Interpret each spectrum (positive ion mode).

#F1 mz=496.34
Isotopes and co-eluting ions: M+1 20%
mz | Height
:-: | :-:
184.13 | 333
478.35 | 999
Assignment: Ion formula probably C24H51NO7P+. A better scan would help confirm this. Elutes at 41.9 min. CE 35.

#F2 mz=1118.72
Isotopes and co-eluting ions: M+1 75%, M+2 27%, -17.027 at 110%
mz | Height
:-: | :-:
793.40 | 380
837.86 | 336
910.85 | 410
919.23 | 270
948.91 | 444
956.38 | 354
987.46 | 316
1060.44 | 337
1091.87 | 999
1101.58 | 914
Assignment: Ion formula probably C60H96N9O11+. This ion alone may not settle the call. Elutes at 42.8 min. CE 35.

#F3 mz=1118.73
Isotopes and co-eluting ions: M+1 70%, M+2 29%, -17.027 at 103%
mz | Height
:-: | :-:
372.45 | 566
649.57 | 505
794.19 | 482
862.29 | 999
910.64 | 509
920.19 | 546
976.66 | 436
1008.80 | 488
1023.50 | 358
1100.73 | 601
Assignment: Ion formula probably C60H96N9O11+. This ion alone may not settle the call. Elutes at 43.1 min. CE 35.

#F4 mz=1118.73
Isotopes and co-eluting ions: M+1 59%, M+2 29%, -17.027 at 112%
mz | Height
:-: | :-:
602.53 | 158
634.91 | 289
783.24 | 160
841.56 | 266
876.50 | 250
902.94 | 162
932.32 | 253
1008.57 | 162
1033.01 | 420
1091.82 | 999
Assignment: Ion formula probably C60H96N9O11+. This ion alone may not settle the call. Elutes at 45.1 min. CE 35.

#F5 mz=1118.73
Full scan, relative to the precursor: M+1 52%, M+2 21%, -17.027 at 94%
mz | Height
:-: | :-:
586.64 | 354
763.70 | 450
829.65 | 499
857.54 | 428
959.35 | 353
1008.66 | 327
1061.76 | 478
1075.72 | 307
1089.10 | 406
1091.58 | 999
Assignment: Ion formula probably C60H96N9O11+. This ion alone may not settle the call. Elutes at 45.5 min. CE 35.

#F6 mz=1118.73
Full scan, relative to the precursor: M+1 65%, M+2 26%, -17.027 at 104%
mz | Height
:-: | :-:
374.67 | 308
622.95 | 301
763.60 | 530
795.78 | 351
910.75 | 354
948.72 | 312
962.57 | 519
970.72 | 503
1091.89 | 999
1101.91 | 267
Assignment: Ion formula probably C60H96N9O11+. This ion alone may not settle the call. Elutes at 47.0 min. CE 35.

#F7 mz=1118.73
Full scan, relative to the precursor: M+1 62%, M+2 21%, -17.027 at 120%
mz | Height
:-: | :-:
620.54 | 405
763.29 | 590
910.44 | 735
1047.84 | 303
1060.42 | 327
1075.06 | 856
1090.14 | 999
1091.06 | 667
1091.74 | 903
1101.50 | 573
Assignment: The ion is C60H96N9O11+. This ion alone may not settle the call. Elutes at 47.5 min. CE 35.

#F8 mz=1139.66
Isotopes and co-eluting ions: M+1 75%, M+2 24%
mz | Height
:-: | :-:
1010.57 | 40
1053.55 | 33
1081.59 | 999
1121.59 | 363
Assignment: Tentatively Aureobasidin A, CCC(C)C1NC(=O)C2CCCN2C(=O)C(Cc2ccccc2)N(C)C(=O)C(Cc2ccccc2)NC(=O)C(C(C)C)N(C)C(=O)C(C(C)CC)OC(=O)C(C(C)(C)O)N(C)C(=O)C(CC(C)C)NC(=O)C(C(C)C)N(C)C1=O or a related isomer (C60H92N8O11, [M+K]+). This ion alone may not settle the call. Elutes at 48.2 min. CE 35.

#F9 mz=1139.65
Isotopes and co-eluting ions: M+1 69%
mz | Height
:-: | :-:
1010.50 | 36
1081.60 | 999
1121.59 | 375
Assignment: [M+K]+ of C60H92N8O11; probably Aureobasidin A, CCC(C)C1NC(=O)C2CCCN2C(=O)C(Cc2ccccc2)N(C)C(=O)C(Cc2ccccc2)NC(=O)C(C(C)C)N(C)C(=O)C(C(C)CC)OC(=O)C(C(C)(C)O)N(C)C(=O)C(CC(C)C)NC(=O)C(C(C)C)N(C)C1=O or a near isomer. This ion alone may not settle the call. Elutes at 48.9 min. CE 35.

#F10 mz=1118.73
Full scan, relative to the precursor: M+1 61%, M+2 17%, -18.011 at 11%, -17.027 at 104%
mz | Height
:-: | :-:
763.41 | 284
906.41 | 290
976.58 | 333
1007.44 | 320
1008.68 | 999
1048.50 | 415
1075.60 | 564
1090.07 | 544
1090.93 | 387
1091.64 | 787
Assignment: Ion formula probably C60H96N9O11+. This ion alone may not settle the call. Elutes at 49.2 min. CE 35.

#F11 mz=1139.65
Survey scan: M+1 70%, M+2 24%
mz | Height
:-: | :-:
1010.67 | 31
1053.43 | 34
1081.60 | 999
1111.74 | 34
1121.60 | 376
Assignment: [M+K]+ of C60H92N8O11; probably Aureobasidin A, CCC(C)C1NC(=O)C2CCCN2C(=O)C(Cc2ccccc2)N(C)C(=O)C(Cc2ccccc2)NC(=O)C(C(C)C)N(C)C(=O)C(C(C)CC)OC(=O)C(C(C)(C)O)N(C)C(=O)C(CC(C)C)NC(=O)C(C(C)C)N(C)C1=O or a near isomer. This ion alone may not settle the call. Elutes at 49.4 min. CE 35.

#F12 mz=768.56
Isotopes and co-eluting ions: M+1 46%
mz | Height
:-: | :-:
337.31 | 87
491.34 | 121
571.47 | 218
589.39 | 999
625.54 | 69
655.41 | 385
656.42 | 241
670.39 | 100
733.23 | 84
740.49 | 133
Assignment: Ion formula probably C43H78NO10+. A better scan would help confirm this. Elutes at 51.1 min. CE 35.

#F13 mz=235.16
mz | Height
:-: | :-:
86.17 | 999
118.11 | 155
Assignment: The ion is C10H23N2O4+. A better scan would help confirm this. The spectrum may be mixed. Elutes at 53.6 min. CE 35.

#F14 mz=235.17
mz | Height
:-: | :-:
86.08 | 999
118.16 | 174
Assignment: The ion is C10H23N2O4+. A better scan would help confirm this. The spectrum may be mixed. Elutes at 53.8 min. CE 35.

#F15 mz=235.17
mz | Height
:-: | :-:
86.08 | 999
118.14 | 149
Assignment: The ion is C10H23N2O4+. A better scan would help confirm this. The spectrum may be mixed. Elutes at 54.1 min. CE 35.

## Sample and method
Study organism: Brassica oleracea var. capitata
Acquired on: LTQ-FT (Thermo Fisher Scientific)
Sample metadata: organism: Brassica oleracea var. capitata; cultivar: Teruyoshi; tissue: leaf
Dataset: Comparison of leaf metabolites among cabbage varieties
